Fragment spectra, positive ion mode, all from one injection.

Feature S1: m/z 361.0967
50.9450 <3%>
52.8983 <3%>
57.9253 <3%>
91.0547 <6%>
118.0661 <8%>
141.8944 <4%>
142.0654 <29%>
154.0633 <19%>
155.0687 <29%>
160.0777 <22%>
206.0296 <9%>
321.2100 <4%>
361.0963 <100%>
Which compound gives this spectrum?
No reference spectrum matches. No formula scored well. RT = 4.4 min

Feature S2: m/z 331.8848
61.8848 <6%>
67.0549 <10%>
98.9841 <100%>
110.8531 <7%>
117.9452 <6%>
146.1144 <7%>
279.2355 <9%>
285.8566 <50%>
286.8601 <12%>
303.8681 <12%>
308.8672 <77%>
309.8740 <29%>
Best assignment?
Reads as inorganic or metal-containing ion. RT = 4.5 min

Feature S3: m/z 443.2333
415.1504 <2%>
415.2012 <35%> = C26H27N2O3+
416.2045 <12%>
417.2152 <1%>
443.2327 <100%> = C28H31N2O3+ precursor
Identity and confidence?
Tentative composition C28H31N2O3+. RT = 4.6 min

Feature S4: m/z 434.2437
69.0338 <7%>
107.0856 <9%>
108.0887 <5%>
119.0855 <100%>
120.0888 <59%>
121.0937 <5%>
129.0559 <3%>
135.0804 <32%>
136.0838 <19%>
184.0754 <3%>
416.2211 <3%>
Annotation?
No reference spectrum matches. Tentative formulas, best first: C26H32N3O3+ (84% of fragment height). The first would be C26H31N3O3 as [M+H]+. Under C26H32N3O3+: assigned ions: 135.0804 C9H11O+, 119.0855 C9H11+, 107.0856 C8H11+, 69.0338 C4H5O+. RT = 4.8 min

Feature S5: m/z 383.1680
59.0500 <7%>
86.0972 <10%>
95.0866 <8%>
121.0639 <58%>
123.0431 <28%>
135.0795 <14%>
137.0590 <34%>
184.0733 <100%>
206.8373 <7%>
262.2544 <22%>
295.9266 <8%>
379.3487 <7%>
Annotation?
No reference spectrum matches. Tentative formulas, best first: C19H27O8+ (71% of fragment height). RT = 4.8 min

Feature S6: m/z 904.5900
57.0707 <41%> = C4H9+
67.0550 <30%> = C5H7+
71.0863 <27%> = C5H11+
81.0707 <39%> = C6H9+
85.1019 <28%> = C6H13+
86.0965 <54%>
91.0549 <29%> = C7H7+
95.0863 <39%> = C7H11+
104.1069 <56%>
184.0733 <100%> = C5H15NO4P+
284.0025 <30%>
341.3052 <70%> = C21H41O3+
627.5348 <67%> = C41H71O4+
628.5497 <39%>
Identity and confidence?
Tentative composition C47H87NO13P+. RT = 5.1 min

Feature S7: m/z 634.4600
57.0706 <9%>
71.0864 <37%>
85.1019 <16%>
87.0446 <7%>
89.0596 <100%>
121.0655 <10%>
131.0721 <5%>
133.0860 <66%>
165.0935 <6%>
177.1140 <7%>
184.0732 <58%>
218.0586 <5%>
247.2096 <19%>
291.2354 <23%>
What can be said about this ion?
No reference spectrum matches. No formula scored well. RT = 5.2 min

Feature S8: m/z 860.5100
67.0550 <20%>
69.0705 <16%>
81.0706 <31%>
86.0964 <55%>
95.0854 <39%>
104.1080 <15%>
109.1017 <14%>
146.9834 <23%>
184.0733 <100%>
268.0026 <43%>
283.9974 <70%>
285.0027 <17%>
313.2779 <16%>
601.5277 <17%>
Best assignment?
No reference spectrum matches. No formula scored well. RT = 5.2 min

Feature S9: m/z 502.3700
57.0706 <21%> = C4H9+
71.0858 <39%> = C5H11+
85.1020 <18%> = C6H13+
89.0597 <100%>
121.0661 <41%>
133.0858 <49%>
147.0820 <8%>
165.0913 <27%> = C10H13O2+
177.1145 <17%>
184.0757 <17%> = C12H10NO+
247.2072 <11%> = C17H27O+
291.2357 <21%>
359.2058 <30%> = C18H31O7+
485.3519 <10%>
What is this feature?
[M+NH4]+ of C27H48O7; a weak lead is CCCCCCCCCc1ccc(OCCOCCOCCOCCOCCOCCO)cc1 or something close to it. Likely class: Benzene and substituted derivatives. RT = 5.2 min.
Chance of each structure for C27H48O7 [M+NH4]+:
CCCCCCC(C)(C)c1ccc(OCCOCCOCCOCCOCCOCCO)cc1: 21%
CCCCCCCCCc1ccc(OCCOCCOCCOCCOCCOCCO)cc1: 14%
none of these: 65%

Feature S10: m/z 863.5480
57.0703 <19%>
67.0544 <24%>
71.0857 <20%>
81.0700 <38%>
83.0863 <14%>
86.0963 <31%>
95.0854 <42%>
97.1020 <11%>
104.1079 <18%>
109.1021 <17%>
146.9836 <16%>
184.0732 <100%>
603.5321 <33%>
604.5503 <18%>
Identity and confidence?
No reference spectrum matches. No formula scored well. RT = 5.3 min

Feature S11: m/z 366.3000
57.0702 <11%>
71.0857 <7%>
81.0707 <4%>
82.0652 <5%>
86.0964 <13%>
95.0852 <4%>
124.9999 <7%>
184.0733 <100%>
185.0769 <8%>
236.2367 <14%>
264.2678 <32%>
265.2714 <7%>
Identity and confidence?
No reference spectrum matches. No formula scored well. RT = 5.5 min

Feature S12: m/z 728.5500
57.0702 <7%> = C4H9+
67.0545 <8%> = C5H7+
69.0701 <8%> = C5H9+
81.0699 <11%> = C6H9+
83.0854 <9%> = C6H11+
86.0963 <8%> = C5H12N+
95.0853 <10%> = C7H11+
109.1022 <6%> = C8H13+
184.0733 <100%> = C5H15NO4P+
294.3192 <5%>
337.2726 <39%> = C21H37O3+
338.2773 <9%>
339.2893 <13%> = C21H39O3+
392.2923 <11%>
What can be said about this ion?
C41H79NO7P+; most likely C41H78NO7P as [M+H]+. No structure assigned. Likely class: Glycerophospholipids. RT = 5.5 min

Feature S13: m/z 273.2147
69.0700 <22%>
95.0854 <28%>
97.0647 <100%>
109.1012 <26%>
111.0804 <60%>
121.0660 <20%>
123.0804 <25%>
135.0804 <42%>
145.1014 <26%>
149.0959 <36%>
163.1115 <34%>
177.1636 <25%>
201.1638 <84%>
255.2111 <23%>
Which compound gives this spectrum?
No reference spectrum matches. No formula scored well. RT = 5.7 min

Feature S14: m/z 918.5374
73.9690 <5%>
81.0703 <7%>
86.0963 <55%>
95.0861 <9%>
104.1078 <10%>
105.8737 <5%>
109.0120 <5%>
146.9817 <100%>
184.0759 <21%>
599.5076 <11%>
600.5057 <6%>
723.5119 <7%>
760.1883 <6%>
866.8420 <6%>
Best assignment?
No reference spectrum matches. No formula scored well. RT = 5.8 min

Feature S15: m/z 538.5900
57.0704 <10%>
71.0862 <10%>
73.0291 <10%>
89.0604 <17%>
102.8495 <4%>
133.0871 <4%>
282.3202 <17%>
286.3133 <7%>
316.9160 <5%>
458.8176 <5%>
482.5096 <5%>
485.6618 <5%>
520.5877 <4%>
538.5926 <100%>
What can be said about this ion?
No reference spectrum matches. No formula scored well. RT = 5.9 min

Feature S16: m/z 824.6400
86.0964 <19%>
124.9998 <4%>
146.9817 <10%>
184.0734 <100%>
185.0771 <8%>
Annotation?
Likely the lipid PC O-40:5 (C48H88NO7P, [M+H]+). The selected precursor is its M+2 isotope peak. RT = 5.9 min

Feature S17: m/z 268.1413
57.0705 <5%> = C4H9+
69.0707 <7%> = C5H9+
73.0285 <100%> = C3H5O2+
83.0866 <8%> = C6H11+
89.0596 <15%> = C4H9O2+
90.9765 <34%>
98.9850 <17%>
133.0877 <10%>
158.9661 <12%>
195.1072 <3%>
195.1226 <23%> = C8H19O5+
223.1208 <10%>
226.2563 <4%>
228.2344 <3%>
Annotation?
Tentative composition C10H22NO7+. RT = 6.0 min

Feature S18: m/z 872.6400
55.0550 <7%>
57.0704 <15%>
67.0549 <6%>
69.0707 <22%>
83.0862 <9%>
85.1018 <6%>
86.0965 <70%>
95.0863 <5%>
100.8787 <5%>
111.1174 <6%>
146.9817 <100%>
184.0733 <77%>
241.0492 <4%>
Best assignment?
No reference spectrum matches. No formula scored well. RT = 6.1 min

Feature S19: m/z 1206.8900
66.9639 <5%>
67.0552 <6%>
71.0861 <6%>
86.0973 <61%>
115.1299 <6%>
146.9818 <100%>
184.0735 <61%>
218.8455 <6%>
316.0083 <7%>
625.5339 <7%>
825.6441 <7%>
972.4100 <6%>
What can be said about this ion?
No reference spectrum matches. No formula scored well. RT = 6.1 min

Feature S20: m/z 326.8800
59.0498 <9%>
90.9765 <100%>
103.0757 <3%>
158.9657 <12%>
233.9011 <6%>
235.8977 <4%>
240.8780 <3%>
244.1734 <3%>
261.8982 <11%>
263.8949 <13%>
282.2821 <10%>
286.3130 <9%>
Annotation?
Reads as inorganic or metal-containing ion. RT = 6.1 min

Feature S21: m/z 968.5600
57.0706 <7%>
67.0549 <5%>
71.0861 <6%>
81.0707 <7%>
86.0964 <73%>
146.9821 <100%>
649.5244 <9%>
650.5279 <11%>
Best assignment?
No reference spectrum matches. No formula scored well. RT = 6.2 min

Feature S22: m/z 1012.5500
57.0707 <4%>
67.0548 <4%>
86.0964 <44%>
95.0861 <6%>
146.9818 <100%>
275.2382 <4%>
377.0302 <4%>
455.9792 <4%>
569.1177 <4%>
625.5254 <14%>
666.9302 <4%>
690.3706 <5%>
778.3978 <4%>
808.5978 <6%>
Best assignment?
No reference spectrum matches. No formula scored well. RT = 6.2 min

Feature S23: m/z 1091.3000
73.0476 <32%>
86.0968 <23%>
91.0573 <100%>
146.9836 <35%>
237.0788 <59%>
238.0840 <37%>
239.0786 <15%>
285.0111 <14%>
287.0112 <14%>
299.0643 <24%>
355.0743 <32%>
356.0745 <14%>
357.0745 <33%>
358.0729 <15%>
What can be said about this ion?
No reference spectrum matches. No formula scored well. RT = 7.1 min

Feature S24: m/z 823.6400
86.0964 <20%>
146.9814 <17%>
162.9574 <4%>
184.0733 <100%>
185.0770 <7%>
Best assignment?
Tentative composition C48H89NO7P+. The selected precursor is its M+1 isotope peak. RT = 7.4 min

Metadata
Mass spectrometer: Q Exactive
Study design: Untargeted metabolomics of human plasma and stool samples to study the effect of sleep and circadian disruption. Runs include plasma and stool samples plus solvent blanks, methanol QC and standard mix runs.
Method: C18 RP-UHPLC, positive mode, Q Exactive
Run type: blank
Data set: ONR HumanStudy
